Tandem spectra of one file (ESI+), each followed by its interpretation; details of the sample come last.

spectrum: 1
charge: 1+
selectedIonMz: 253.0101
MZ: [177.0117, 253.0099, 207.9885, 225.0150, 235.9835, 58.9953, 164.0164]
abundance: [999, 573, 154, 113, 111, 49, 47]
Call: [M+H]+ of C10H8N2O2S2; best candidate, uncertain: Oc1ccc2nc(C3=NC(O)CS3)sc2c1. Class: Benzothiazoles. Estimated probability 0.63. Elutes at 2.5 min.
Assigned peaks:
58.9953: C2H3S+
164.0164: C8H6NOS+
177.0117: C8H5N2OS+
207.9885: C9H6NOS2+
225.0150: C9H9N2OS2+
235.9835: C10H6NO2S2+
253.0099: precursor
Candidates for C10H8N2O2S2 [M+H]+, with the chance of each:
Oc1ccc2nc(C3=NC(O)CS3)sc2c1 (0.63)
Oc1cccc2sc(C3=NC(O)CS3)nc12 (in silico) (0.03)
something else (0.34)

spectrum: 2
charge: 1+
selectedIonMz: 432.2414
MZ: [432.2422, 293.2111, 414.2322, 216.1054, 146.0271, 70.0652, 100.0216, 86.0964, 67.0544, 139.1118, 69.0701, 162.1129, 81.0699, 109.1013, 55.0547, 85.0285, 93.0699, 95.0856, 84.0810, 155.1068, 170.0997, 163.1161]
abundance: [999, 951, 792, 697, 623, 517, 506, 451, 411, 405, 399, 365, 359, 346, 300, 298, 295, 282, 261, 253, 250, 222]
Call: Tentative composition C21H38NO6S+. A better scan would help confirm this. Estimated probability 0.76. Elutes at 2.6 min.
Assigned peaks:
55.0547: C4H7+
67.0544: C5H7+
69.0701: C5H9+
70.0652: C4H8N+
81.0699: C6H9+
84.0810: C5H10N+
85.0285: C4H5O2+
86.0964: C5H12N+
93.0699: C7H9+
95.0856: C7H11+
100.0216: C4H6NS+
109.1013: C8H13+
139.1118: C9H15O+
146.0271: C5H8NO2S+
155.1068: C9H15O2+
162.1129: C7H16NO3+
163.1161: C8H19OS+
170.0997: C9H16NS+
216.1054: C10H18NO2S+
293.2111: C18H29O3+
414.2322: C21H36NO5S+
432.2422: precursor

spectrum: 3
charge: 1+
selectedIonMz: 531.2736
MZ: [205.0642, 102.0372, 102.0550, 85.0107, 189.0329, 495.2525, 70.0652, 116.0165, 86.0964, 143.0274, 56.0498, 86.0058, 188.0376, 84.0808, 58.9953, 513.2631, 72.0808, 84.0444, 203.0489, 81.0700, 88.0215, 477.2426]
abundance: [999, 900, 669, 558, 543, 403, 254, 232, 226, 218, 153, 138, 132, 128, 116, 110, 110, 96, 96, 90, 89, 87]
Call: Neutral losses: H2O to 513.2631, 2 H2O to 495.2525. Formula candidates: C25H43N2O8S+ 0.77. If right, neutral C25H42N2O8S, [M+H]+. Assuming C25H43N2O8S+: fragments: 513.2631 C25H41N2O7S+, 495.2525 C25H39N2O6S+, 477.2426 C25H37N2O5S+, 188.0376 C7H10NO3S+, 143.0274 C5H7N2OS+, 116.0165 C4H6NOS+, 102.0550 C4H8NO2+, 102.0372 C4H8NS+, 88.0215 C3H6NS+, 86.0964 C5H12N+, 86.0058 C3H4NS+, 85.0107 C4H5S+, 84.0808 C5H10N+, 84.0444 C4H6NO+, 81.0700 C6H9+, 72.0808 C4H10N+, 70.0652 C4H8N+, 58.9953 C2H3S+, 56.0498 C3H6N+. Elutes at 2.6 min.

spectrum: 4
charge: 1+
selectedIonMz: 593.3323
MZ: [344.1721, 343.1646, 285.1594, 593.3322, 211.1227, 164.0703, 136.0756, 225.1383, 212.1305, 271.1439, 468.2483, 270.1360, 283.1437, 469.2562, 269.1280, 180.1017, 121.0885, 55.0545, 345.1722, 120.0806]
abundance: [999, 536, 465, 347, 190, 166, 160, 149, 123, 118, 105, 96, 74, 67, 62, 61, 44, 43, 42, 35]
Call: Ion C33H45N4O6+, likely [M+H]+ of C33H44N4O6; structure open. Class: Tetrapyrroles and derivatives. Estimated probability 0.74. Elutes at 2.5 min.
Assigned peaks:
55.0545: C4H7+
136.0756: C8H10NO+
164.0703: C9H10NO2+
180.1017: C10H14NO2+
211.1227: C14H15N2+
212.1305: C14H16N2+•
225.1383: C15H17N2+
269.1280: C16H17N2O2+
271.1439: C16H19N2O2+
283.1437: C17H19N2O2+
285.1594: C17H21N2O2+
343.1646: C19H23N2O4+
344.1721: C19H24N2O4+•
468.2483: C26H34N3O5+
593.3322: precursor
Candidates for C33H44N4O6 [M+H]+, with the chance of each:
CCC1=C(C)C(CC2=NC(=Cc3[nH]c(CC4NC(=O)C(C)C4CC)c(C)c3CCC(=O)O)C(CCC(=O)O)=C2C)NC1=O (in silico) (0.17)
something else (0.83)

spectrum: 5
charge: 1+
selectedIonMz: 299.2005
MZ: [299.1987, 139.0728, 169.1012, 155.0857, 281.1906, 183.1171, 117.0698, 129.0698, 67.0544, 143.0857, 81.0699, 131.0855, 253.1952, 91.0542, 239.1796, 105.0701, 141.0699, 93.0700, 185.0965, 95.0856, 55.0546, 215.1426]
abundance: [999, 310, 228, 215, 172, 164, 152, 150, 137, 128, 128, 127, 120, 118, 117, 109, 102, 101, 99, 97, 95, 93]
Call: Neutral losses: H2O to 281.1906, CH2O2 to 253.1952, C2H4O2 to 239.1796. Small ions: 169.1012 C13H13+, 155.0857 C12H11+, 143.0857 C11H11+, 141.0699 C11H9+, 131.0855 C10H11+, 129.0698 C10H9+, 117.0698 C9H9+, 105.0701 C8H9+, 95.0856 C7H11+, 93.0700 C7H9+, 91.0542 C7H7+, 81.0699 C6H9+, 67.0544 C5H7+, 55.0546 C4H7+. Commonly read as 91.0542 (benzyl or tropylium), though other structures fit. Elutes at 2.6 min.

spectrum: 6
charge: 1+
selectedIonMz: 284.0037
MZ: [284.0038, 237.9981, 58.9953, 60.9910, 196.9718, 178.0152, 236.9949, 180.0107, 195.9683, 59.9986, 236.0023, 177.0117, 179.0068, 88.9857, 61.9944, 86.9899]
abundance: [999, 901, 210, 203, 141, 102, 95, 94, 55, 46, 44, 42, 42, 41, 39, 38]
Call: Neutral losses: CH2O2 to 237.9981. Formula candidates: C11H10NO4S2+ 0.15. Elutes at 2.5 min.

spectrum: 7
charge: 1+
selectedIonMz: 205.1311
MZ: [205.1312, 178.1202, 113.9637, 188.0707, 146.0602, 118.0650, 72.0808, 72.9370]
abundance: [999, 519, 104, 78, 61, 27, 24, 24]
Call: Tentative composition C10H18N2NaO+. Estimated probability 0.77. Elutes at 2.6 min.
Assigned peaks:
72.0808: C4H10N+
118.0650: C8H8N+
178.1202: C9H17NNaO+
205.1312: precursor

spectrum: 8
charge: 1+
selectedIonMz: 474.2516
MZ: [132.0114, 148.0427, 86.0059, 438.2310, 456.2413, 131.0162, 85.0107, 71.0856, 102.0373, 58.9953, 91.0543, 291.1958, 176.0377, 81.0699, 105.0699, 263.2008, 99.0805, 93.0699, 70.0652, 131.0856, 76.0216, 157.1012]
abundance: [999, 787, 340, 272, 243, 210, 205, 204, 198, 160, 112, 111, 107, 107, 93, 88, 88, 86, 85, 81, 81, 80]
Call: Ion C23H40NO7S+, likely [M+H]+ of C23H39NO7S; structure open. Class: Carboxylic acids and derivatives. Estimated probability 0.86. Elutes at 2.5 min.
Assigned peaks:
58.9953: C2H3S+
70.0652: C4H8N+
71.0856: C5H11+
76.0216: C2H6NS+
81.0699: C6H9+
85.0107: C4H5S+
86.0059: C3H4NS+
91.0543: C7H7+
93.0699: C7H9+
99.0805: C6H11O+
102.0373: C4H8NS+
105.0699: C8H9+
131.0162: C5H7O2S+
131.0856: C10H11+
132.0114: C4H6NO2S+
148.0427: C5H10NO2S+
157.1012: C12H13+
176.0377: C6H10NO3S+
263.2008: C17H27O2+
291.1958: C18H27O3+
438.2310: C23H36NO5S+
456.2413: C23H38NO6S+

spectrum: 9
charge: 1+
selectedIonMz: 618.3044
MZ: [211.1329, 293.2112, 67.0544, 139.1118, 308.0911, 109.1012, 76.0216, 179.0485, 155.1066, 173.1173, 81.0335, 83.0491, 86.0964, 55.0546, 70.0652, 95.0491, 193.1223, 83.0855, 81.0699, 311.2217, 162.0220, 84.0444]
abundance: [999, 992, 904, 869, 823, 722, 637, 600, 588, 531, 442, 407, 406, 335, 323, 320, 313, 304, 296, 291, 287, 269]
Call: Small ions: 173.1173 C9H17O3+, 155.1066 C9H15O2+, 139.1118 C9H15O+, 109.1012 C8H13+, 95.0491 C6H7O+, 86.0964 C5H12N+, 84.0444 C4H6NO+, 83.0855 C6H11+, 83.0491 C5H7O+, 81.0699 C6H9+, 81.0335 C5H5O+, 70.0652 C4H8N+, 67.0544 C5H7+, 55.0546 C4H7+. Commonly read as 86.0964 (leucine or isoleucine immonium), 84.0444 (glutamate or glutamine fragment), 70.0652 (proline immonium), though other structures fit. Formula candidates: C28H48N3O10S+ 0.17; C36H44NO8+ 0.09. Elutes at 2.6 min.

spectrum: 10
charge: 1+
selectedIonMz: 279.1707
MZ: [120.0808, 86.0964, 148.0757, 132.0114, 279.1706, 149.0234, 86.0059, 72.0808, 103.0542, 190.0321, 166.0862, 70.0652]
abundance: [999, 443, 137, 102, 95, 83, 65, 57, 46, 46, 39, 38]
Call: Tentatively H-Ile-Phe, CCC(C)C(N)C(=O)NC(Cc1ccccc1)C(=O)O or a related isomer (C15H22N2O3, [M+H]+). Class: Carboxylic acids and derivatives. Estimated probability 0.62. Elutes at 2.4 min.
Assigned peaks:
72.0808: C4H10N+
86.0964: C5H12N+
103.0542: C8H7+
120.0808: C8H10N+
148.0757: C9H10NO+
149.0234: C8H5O3+
279.1706: precursor
Candidates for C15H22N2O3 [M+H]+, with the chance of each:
H-Leu-Phe-OH, CC(C)CC(N)C(=O)NC(Cc1ccccc1)C(=O)O (0.12)
H-Phe-Leu-OH, CC(C)CC(NC(=O)C(N)Cc1ccccc1)C(=O)O (0.06)
H-Ile-Phe, CCC(C)C(N)C(=O)NC(Cc1ccccc1)C(=O)O (0.05)
Phenylalanylisoleucine, CCC(C)C(NC(=O)C(N)Cc1ccccc1)C(=O)O (0.03)
something else (0.74)

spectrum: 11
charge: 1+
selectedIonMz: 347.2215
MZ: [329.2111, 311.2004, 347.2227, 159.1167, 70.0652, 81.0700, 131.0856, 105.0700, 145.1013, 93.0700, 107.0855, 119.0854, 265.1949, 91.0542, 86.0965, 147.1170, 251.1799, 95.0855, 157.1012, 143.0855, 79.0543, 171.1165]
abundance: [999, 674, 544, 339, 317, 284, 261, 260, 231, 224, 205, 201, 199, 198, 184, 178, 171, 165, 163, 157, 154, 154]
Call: Neutral losses: H2O to 329.2111, 2 H2O to 311.2004. Small ions: 171.1165 C13H15+, 159.1167 C12H15+, 157.1012 C12H13+, 147.1170 C11H15+, 145.1013 C11H13+, 143.0855 C11H11+, 131.0856 C10H11+, 119.0854 C9H11+, 107.0855 C8H11+, 105.0700 C8H9+, 95.0855 C7H11+, 93.0700 C7H9+, 91.0542 C7H7+, 86.0965 C5H12N+, 81.0700 C6H9+, 79.0543 C6H7+, 70.0652 C4H8N+. Commonly read as 91.0542 (benzyl or tropylium), 86.0965 (leucine or isoleucine immonium), 70.0652 (proline immonium), though other structures fit. Elutes at 2.5 min.

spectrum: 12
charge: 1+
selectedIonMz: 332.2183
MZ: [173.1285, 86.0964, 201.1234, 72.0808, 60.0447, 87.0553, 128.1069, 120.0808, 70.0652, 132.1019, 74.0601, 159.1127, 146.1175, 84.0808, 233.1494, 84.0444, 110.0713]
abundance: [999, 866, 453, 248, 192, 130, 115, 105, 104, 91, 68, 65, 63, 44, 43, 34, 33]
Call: Tentatively Ser-Leu-Ile, CCC(C)C(NC(=O)C(CC(C)C)NC(=O)C(N)CO)C(=O)O or a related isomer (C15H29N3O5, [M+H]+). Class: Carboxylic acids and derivatives. Estimated probability 0.51. Elutes at 2.4 min.
Assigned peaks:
60.0447: C2H6NO+
70.0652: C4H8N+
72.0808: C4H10N+
74.0601: C3H8NO+
84.0808: C5H10N+
86.0964: C5H12N+
87.0553: C3H7N2O+
120.0808: C8H10N+
128.1069: C7H14NO+
132.1019: C6H14NO2+
146.1175: C7H16NO2+
159.1127: C7H15N2O2+
173.1285: C8H17N2O2+
201.1234: C9H17N2O3+
233.1494: C10H21N2O4+
Candidates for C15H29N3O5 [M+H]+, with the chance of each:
Ser-Ile-Ile, CCC(C)C(NC(=O)C(NC(=O)C(N)CO)C(C)CC)C(=O)O (0.08)
Ser-Leu-Ile, CCC(C)C(NC(=O)C(CC(C)C)NC(=O)C(N)CO)C(=O)O (0.04)
Ser-Ile-Leu, CCC(C)C(NC(=O)C(N)CO)C(=O)NC(CC(C)C)C(=O)O (0.03)
something else (0.85)

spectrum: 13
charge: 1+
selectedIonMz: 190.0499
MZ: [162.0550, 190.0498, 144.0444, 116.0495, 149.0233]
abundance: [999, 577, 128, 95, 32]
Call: [M+H]+ of C10H7NO3; best candidate, uncertain: Kynurenic acid, O=C(O)c1cc(=O)c2ccccc2[nH]1. Class: Quinolines and derivatives. Estimated probability 0.67. Elutes at 2.6 min.
Assigned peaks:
116.0495: C8H6N+
144.0444: C9H6NO+
162.0550: C9H8NO2+
190.0498: precursor
Candidates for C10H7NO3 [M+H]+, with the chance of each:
Kynurenic acid, O=C(O)c1cc(=O)c2ccccc2[nH]1 (0.67)
8-hydroxy-2-quinolinecarboxylic acid, O=C(O)c1ccc2cccc(O)c2n1 (0.05)
something else (0.28)

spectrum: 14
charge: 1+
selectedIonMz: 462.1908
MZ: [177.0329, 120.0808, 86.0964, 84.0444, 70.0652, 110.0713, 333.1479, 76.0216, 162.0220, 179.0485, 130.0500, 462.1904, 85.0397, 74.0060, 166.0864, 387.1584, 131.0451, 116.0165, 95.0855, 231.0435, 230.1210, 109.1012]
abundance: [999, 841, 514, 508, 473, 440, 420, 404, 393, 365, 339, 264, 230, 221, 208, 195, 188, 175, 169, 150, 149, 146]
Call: Ion C19H32N3O8S+, likely [M+H]+ of C19H31N3O8S; structure open. Class: Carboxylic acids and derivatives. A better scan would help confirm this. Estimated probability 0.80. Elutes at 2.5 min.
Assigned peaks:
70.0652: C4H8N+
74.0060: C2H4NS+
76.0216: C2H6NS+
84.0444: C4H6NO+
85.0397: C3H5N2O+
86.0964: C5H12N+
95.0855: C7H11+
109.1012: C8H13+
110.0713: C5H8N3+
116.0165: C4H6NOS+
120.0808: C8H10N+
130.0500: C5H8NO3+
131.0451: C4H7N2O3+
162.0220: C5H8NO3S+
166.0864: C9H12NO2+
230.1210: C11H20NO2S+
333.1479: C14H25N2O5S+
387.1584: C17H27N2O6S+
462.1904: precursor
Candidates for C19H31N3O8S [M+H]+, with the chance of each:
CCCCCC1OC(=O)CC1SCC(NC(=O)CCC(N)C(=O)O)C(=O)NCC(=O)O (in silico) (0.07)
CCCCC=CC(CC(=O)O)SCC(NC(=O)CCC(N)C(=O)O)C(=O)NCC(=O)O (in silico) (0.03)
something else (0.90)

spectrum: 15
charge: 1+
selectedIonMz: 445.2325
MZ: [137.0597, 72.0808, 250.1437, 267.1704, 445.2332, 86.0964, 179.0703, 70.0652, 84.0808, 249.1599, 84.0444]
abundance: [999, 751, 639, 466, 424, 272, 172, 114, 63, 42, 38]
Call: [M+H]+ of C24H32N2O6; best candidate, uncertain: JBIR-94, COc1cc(CCC(=O)NCCCCNC(=O)CCc2ccc(O)c(OC)c2)ccc1O. Class: Phenols. Estimated probability 0.67. Elutes at 2.5 min.
Assigned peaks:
70.0652: C4H8N+
72.0808: C4H10N+
84.0808: C5H10N+
86.0964: C5H12N+
137.0597: C8H9O2+
179.0703: C10H11O3+
249.1599: C14H21N2O2+
250.1437: C14H20NO3+
267.1704: C14H23N2O3+
445.2332: precursor
Candidates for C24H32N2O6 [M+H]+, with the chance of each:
JBIR-94, COc1cc(CCC(=O)NCCCCNC(=O)CCc2ccc(O)c(OC)c2)ccc1O (0.67)
something else (0.33)

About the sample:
Species: Mus musculus
MS platform: Q Exactive
Health: Chagas disease
Time: 89 days post infection
Setting: 7.5 cm from anus
Treatment: Trypanosoma cruzi infection
Material: large intestine tissue
Method: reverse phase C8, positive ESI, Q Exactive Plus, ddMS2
Data set: Mice GIMap Large-Intestine Positive
Repository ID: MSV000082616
